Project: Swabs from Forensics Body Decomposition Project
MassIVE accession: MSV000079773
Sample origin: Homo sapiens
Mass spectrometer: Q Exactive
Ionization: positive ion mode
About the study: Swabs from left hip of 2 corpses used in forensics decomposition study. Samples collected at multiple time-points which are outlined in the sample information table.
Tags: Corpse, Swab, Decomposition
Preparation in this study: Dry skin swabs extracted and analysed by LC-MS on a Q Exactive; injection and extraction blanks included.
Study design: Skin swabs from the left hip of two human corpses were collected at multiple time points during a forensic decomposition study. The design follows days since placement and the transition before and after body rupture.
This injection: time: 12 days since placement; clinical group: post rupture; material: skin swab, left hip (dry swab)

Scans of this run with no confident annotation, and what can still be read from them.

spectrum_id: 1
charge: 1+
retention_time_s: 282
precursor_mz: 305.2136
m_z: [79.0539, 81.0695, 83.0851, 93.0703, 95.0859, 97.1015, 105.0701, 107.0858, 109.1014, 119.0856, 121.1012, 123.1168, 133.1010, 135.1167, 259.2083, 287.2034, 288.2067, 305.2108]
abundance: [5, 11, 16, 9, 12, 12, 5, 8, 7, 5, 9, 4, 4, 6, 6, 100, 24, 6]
ann: ["C6H7+", "C6H9+", "C6H11+", "C7H9+", "C7H11+", "C7H13+", "C8H9+", "C8H11+", "C8H13+", "C9H11+", null, "C9H15+", null, "C10H15+", "C15H31OS+", "C16H31O2S+", null, null]
ID: Ion C16H33O3S+, likely [M+H]+ of C16H32O3S; structure open. A better scan would help confirm this. Estimated probability 0.88.

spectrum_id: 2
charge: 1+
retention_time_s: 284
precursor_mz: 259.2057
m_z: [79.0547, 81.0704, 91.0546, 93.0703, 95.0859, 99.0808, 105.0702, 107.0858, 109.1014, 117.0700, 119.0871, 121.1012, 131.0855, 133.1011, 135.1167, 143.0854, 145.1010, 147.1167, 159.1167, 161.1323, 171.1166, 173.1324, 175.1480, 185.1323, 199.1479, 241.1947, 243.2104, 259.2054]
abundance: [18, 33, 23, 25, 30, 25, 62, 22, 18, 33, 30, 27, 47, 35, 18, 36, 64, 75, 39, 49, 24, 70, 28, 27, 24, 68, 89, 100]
ann: ["C6H7+", "C6H9+", "C7H7+", "C7H9+", "C7H11+", "C6H11O+", "C8H9+", "C8H11+", "C8H13+", "C9H9+", null, null, "C10H11+", null, "C10H15+", "C11H11+", "C11H13+", "C11H15+", "C12H15+", "C12H17+", "C13H15+", "C13H17+", "C13H19+", "C14H17+", "C15H19+", "C18H25+", null, "C18H27O+ (precursor)"]
ID: Composition C18H27O+; not identified further. Estimated probability 1.00.

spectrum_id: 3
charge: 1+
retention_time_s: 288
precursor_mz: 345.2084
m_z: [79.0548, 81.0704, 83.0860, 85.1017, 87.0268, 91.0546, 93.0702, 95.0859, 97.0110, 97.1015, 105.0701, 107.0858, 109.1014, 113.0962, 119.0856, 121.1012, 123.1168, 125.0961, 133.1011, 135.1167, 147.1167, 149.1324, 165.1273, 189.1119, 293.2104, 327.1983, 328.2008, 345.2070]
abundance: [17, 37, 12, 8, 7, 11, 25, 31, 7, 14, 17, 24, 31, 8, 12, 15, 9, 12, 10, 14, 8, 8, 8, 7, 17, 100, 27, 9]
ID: Precursor loses H2O to 327.1983. Formula candidates: C18H33O4S+ (94% of fragment height). Top candidate: [M+H]+ of C18H32O4S. If C18H33O4S+: assigned ions: 327.1983 C18H31O3S+, 293.2104 C18H29O3+, 189.1119 C9H17O4+, 165.1273 C11H17O+, 149.1324 C11H17+, 147.1167 C11H15+, 135.1167 C10H15+, 125.0961 C8H13O+, 123.1168 C9H15+, 119.0856 C9H11+, 113.0962 C7H13O+, 109.1014 C8H13+, 107.0858 C8H11+, 105.0701 C8H9+, 97.1015 C7H13+, 97.0110 C5H5S+, 95.0859 C7H11+, 93.0702 C7H9+, 91.0546 C7H7+, 87.0268 C4H7S+, 85.1017 C6H13+, 83.0860 C6H11+, 81.0704 C6H9+, 79.0548 C6H7+. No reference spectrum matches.

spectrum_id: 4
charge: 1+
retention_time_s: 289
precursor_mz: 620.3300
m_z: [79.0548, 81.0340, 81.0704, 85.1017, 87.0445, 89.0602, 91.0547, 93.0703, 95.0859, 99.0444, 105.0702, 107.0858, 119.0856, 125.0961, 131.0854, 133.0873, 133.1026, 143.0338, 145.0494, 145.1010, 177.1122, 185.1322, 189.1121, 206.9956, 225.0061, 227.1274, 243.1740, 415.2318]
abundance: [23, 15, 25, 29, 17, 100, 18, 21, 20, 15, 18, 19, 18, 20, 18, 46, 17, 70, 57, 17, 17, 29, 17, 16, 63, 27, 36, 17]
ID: Small ions: 145.1010 C11H13+, 131.0854 C10H11+, 119.0856 C9H11+, 107.0858 C8H11+, 105.0702 C8H9+, 99.0444 C5H7O2+, 95.0859 C7H11+, 93.0703 C7H9+, 91.0547 C7H7+, 89.0602 C4H9O2+, 87.0445 C4H7O2+, 85.1017 C6H13+, 81.0704 C6H9+, 81.0340 C5H5O+, 79.0548 C6H7+. Often a marker: 91.0547 (benzyl or tropylium), 89.0602 (polyethylene glycol unit); isomers are possible. No confident formula. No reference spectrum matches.

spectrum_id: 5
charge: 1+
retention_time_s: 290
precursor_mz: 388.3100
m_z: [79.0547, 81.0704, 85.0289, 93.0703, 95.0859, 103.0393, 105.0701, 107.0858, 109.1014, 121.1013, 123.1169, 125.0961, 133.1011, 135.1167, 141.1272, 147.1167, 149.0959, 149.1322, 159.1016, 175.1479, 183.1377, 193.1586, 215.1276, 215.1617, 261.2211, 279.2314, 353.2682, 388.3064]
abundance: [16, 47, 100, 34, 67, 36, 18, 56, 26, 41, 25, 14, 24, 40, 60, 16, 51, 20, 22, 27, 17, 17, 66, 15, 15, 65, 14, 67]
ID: Small ions: 149.1322 C11H17+, 147.1167 C11H15+, 135.1167 C10H15+, 123.1169 C9H15+, 109.1014 C8H13+, 107.0858 C8H11+, 105.0701 C8H9+, 103.0393 C4H7O3+, 95.0859 C7H11+, 93.0703 C7H9+, 85.0289 C4H5O2+, 81.0704 C6H9+, 79.0547 C6H7+. No confident formula. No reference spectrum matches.

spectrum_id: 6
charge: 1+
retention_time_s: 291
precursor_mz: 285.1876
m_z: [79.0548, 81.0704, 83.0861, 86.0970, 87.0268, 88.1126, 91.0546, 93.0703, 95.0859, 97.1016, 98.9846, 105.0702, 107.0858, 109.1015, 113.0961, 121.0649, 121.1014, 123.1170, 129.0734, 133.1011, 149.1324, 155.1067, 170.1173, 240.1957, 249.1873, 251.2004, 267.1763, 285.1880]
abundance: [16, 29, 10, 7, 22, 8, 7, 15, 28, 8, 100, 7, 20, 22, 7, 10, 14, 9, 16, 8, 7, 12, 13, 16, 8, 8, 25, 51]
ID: Small ions: 149.1324 C11H17+, 123.1170 C9H15+, 109.1015 C8H13+, 107.0858 C8H11+, 97.1016 C7H13+, 95.0859 C7H11+, 93.0703 C7H9+, 83.0861 C6H11+, 81.0704 C6H9+, 79.0548 C6H7+. No confident formula. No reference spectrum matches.

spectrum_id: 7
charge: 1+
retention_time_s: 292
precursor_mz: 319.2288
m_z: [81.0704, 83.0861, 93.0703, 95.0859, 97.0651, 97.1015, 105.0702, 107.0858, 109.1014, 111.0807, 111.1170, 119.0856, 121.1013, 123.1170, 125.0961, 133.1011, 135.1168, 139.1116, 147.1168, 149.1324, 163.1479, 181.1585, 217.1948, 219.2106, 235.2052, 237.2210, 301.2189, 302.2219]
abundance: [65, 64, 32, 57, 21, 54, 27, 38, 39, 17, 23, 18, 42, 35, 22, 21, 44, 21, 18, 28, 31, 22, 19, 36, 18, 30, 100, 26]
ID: Precursor loses H2O to 301.2189. Formula candidates: C17H35O3S+ (96% of fragment height). Top candidate: [M+H]+ of C17H34O3S. If C17H35O3S+: peaks explained: 301.2189 C17H33O2S+, 237.2210 C16H29O+, 235.2052 C16H27O+, 219.2106 C16H27+, 217.1948 C16H25+, 181.1585 C12H21O+, 163.1479 C12H19+, 149.1324 C11H17+, 147.1168 C11H15+, 139.1116 C9H15O+, 135.1168 C10H15+, 125.0961 C8H13O+, 123.1170 C9H15+, 119.0856 C9H11+, 111.1170 C8H15+, 111.0807 C7H11O+, 109.1014 C8H13+, 107.0858 C8H11+, 105.0702 C8H9+, 97.1015 C7H13+, 97.0651 C6H9O+, 95.0859 C7H11+, 93.0703 C7H9+, 83.0861 C6H11+, 81.0704 C6H9+. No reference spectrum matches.

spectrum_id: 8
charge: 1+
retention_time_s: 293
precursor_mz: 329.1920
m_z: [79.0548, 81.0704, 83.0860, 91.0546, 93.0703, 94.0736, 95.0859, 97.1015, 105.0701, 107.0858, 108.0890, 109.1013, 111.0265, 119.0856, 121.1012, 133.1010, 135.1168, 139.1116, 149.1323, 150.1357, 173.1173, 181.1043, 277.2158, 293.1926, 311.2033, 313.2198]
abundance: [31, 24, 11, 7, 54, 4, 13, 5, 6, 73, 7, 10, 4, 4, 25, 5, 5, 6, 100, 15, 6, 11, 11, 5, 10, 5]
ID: Small ions: 149.1323 C11H17+, 109.1013 C8H13+, 107.0858 C8H11+, 105.0701 C8H9+, 95.0859 C7H11+, 93.0703 C7H9+, 91.0546 C7H7+, 83.0860 C6H11+, 81.0704 C6H9+, 79.0548 C6H7+. No confident formula. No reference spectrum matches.

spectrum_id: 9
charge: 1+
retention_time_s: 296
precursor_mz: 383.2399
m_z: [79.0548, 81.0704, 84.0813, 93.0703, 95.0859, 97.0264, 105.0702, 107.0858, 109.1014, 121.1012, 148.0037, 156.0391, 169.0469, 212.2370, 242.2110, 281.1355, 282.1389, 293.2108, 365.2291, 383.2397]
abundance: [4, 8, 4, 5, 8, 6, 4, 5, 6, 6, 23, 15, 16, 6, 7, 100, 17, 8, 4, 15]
ann: ["C6H7+", "C6H9+", null, "C7H9+", "C7H11+", "C3H6NaO2+", "C8H9+", "C8H11+", "C8H13+", null, null, null, "C6H10NaO4+", null, null, "C13H22NaO5+", null, null, "C19H34NaO5+", "C19H36NaO6+ (precursor)"]
ID: Ion C19H36NaO6+, likely [M+Na]+ of C19H36O6; structure open. This ion alone may not settle the call. Estimated probability 0.79.

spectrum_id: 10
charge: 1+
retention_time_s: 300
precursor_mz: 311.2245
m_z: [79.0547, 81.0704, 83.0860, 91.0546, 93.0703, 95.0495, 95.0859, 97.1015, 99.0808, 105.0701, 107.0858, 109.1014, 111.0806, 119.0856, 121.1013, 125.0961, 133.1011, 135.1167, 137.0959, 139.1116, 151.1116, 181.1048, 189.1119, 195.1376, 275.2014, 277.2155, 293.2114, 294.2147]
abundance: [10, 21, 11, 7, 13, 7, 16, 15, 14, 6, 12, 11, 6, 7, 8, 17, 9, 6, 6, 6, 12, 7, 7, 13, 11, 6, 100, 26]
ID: Small ions: 135.1167 C10H15+, 119.0856 C9H11+, 111.0806 C7H11O+, 109.1014 C8H13+, 107.0858 C8H11+, 105.0701 C8H9+, 99.0808 C6H11O+, 97.1015 C7H13+, 95.0859 C7H11+, 95.0495 C6H7O+, 93.0703 C7H9+, 91.0546 C7H7+, 83.0860 C6H11+, 81.0704 C6H9+, 79.0547 C6H7+. No confident formula. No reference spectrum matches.

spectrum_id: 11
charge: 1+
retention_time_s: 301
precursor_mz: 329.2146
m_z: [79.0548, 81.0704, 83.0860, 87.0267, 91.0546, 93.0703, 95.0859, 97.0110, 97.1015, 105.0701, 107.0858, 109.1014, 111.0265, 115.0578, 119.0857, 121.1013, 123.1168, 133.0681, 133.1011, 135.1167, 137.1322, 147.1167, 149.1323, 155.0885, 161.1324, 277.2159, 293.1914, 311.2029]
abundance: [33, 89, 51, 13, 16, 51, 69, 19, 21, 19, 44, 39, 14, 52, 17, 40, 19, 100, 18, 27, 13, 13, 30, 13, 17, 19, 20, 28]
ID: Small ions: 149.1323 C11H17+, 137.1322 C10H17+, 135.1167 C10H15+, 123.1168 C9H15+, 119.0857 C9H11+, 109.1014 C8H13+, 107.0858 C8H11+, 105.0701 C8H9+, 97.1015 C7H13+, 95.0859 C7H11+, 93.0703 C7H9+, 91.0546 C7H7+, 83.0860 C6H11+, 81.0704 C6H9+, 79.0548 C6H7+. Often a marker: 91.0546 (benzyl or tropylium); isomers are possible. Formula candidates: C18H33O3S+ (96% of fragment height). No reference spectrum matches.

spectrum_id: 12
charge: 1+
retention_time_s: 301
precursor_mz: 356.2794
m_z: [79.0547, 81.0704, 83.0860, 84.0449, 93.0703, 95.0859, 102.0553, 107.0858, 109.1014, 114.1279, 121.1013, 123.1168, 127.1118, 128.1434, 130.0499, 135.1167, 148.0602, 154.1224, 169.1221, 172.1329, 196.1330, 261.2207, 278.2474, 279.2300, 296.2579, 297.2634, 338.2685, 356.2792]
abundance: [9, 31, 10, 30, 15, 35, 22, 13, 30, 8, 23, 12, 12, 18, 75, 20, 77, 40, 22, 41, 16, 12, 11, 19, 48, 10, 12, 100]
ann: ["C6H7+", "C6H9+", "C6H11+", "C4H6NO+", "C7H9+", "C7H11+", "C4H8NO2+", "C8H11+", "C8H13+", "C7H16N+", null, "C9H15+", "C8H15O+", "C8H18N+", "C5H8NO3+", "C10H15+", "C5H10NO4+", "C9H16NO+", "C10H17O2+", "C9H18NO2+", "C11H18NO2+", "C18H29O+", "C18H32NO+", null, "C18H34NO2+", null, "C20H36NO3+", "C20H38NO4+ (precursor)"]
ID: Ion C20H38NO4+, likely [M+H]+ of C20H37NO4; structure open. Estimated probability 0.75.
Chance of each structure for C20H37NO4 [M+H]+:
CCCCCCCCCCCCC=CCNC(CCC(=O)O)C(=O)O (in silico), p=0.12
none of these, p=0.88

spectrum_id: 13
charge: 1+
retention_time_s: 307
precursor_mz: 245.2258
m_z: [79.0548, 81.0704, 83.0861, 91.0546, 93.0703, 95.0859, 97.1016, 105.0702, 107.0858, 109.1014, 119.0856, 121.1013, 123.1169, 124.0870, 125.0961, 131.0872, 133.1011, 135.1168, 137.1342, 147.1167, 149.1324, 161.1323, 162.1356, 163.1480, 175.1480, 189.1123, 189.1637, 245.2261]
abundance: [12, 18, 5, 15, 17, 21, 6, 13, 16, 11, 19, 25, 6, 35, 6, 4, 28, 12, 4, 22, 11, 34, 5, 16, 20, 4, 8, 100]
ann: ["C6H7+", "C6H9+", "C6H11+", "C7H7+", "C7H9+", "C7H11+", "C7H13+", "C8H9+", "C8H11+", "C8H13+", "C9H11+", null, "C9H15+", null, null, null, null, "C10H15+", null, "C11H15+", "C11H17+", "C12H17+", null, "C12H19+", "C13H19+", null, "C14H21+", "C18H29+ (precursor)"]
ID: Composition C18H29+; not identified further. Estimated probability 1.00.
Chance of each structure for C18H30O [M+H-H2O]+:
octadeca-7,9,12,15-tetraen-6-ol, CCC=CCC=CCC=CC=CC(O)CCCCC, p=0.05
none of these, p=0.95

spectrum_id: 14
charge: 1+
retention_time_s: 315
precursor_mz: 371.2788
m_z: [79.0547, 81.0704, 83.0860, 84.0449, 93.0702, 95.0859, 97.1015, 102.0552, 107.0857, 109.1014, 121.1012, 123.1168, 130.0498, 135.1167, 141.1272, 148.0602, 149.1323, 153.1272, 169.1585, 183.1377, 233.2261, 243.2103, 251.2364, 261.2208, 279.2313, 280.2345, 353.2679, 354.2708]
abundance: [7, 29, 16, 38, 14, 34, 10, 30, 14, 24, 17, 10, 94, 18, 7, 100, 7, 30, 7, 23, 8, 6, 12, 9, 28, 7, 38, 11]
ann: ["C6H7+", "C6H9+", "C6H11+", null, "C7H9+", "C7H11+", "C7H13+", null, "C8H11+", "C8H13+", null, "C9H15+", null, "C10H15+", "C9H17O+", null, "C11H17+", "C10H17O+", "C11H21O+", "C11H19O2+", "C17H29+", "C18H27+", "C17H31O+", "C18H29O+", "C18H31O2+", null, "C21H37O4+", null]
ID: Ion C21H39O5+, likely [M+H]+ of C21H38O5; structure open. Estimated probability 0.82.

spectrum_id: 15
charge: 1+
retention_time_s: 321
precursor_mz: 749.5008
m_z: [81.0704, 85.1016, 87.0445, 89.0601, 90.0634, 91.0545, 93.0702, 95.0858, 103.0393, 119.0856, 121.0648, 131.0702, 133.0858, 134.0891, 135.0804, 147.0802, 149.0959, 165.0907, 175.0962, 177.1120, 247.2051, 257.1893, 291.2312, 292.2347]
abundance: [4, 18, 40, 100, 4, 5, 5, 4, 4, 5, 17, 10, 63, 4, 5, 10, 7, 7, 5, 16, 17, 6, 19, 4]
ann: ["C6H9+", "C6H13+", "C4H7O2+", "C4H9O2+", null, "C7H7+", "C7H9+", "C7H11+", "C4H7O3+", "C9H11+", "C8H9O+", "C6H11O3+", null, null, "C9H11O+", "C10H11O+", "C10H13O+", "C10H13O2+", "C8H15O4+", "C8H17O4+", "C17H27O+", "C18H25O+", "C19H31O2+", null]
ID: [M+H]+ of C39H72O13; a weak lead is CCCCCCCCCc1ccc(OCCOCCOCCOCCOCCOCCOCCOCCOCCOCCOCCOCCO)cc1 or something close to it. Estimated probability 0.52.
Chance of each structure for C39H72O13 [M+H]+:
CCCCCCCCCc1ccc(OCCOCCOCCOCCOCCOCCOCCOCCOCCOCCOCCOCCO)cc1, p=0.38
none of these, p=0.62

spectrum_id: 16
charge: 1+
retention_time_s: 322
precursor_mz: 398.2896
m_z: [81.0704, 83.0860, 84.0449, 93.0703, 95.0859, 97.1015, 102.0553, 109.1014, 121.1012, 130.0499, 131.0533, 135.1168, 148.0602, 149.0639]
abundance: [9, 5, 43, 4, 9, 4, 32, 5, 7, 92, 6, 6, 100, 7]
ann: ["C6H9+", "C6H11+", "C4H6NO+", "C7H9+", "C7H11+", "C7H13+", "C4H8NO2+", "C8H13+", null, "C5H8NO3+", null, "C10H15+", "C5H10NO4+", null]
ID: A weak lead: FA 17:1 amide of glutamic acid, C22H39NO5, [M+H]+. Estimated probability 0.52.

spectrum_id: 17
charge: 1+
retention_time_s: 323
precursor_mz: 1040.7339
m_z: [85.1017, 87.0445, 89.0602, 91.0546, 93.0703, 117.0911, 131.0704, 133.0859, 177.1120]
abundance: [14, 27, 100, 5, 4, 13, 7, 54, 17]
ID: Small ions: 89.0602 C4H9O2+, 87.0445 C4H7O2+, 85.1017 C6H13+. Often a marker: 89.0602 (polyethylene glycol unit); isomers are possible. No confident formula. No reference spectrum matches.

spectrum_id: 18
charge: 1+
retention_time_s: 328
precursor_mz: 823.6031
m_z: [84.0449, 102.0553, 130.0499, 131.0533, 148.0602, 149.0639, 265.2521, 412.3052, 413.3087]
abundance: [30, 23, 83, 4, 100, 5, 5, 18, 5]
ann: ["C4H6NO+", "C4H8NO2+", "C5H8NO3+", null, "C5H10NO4+", null, "C18H33O+", "C23H42NO5+", null]
ID: Ion C46H83N2O10+, likely [2M+H]+ of C23H41NO5; structure open. This ion alone may not settle the call. Estimated probability 0.80.

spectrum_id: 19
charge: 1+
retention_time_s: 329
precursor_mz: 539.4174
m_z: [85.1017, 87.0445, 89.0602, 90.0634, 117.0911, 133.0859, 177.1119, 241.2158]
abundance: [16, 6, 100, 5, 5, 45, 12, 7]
ann: ["C6H13+", "C4H7O2+", "C4H9O2+", null, "C6H13O2+", null, "C8H17O4+", "C15H29O2+"]
ID: [M+H]+ of C28H58O9; probably Octaethylene glycol monododecyl ether, CCCCCCCCCCCCOCCOCCOCCOCCOCCOCCOCCOCCO or a near isomer. Estimated probability 0.76.
Chance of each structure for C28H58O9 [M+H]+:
Octaethylene glycol monododecyl ether, CCCCCCCCCCCCOCCOCCOCCOCCOCCOCCOCCOCCO, p=0.76
none of these, p=0.24
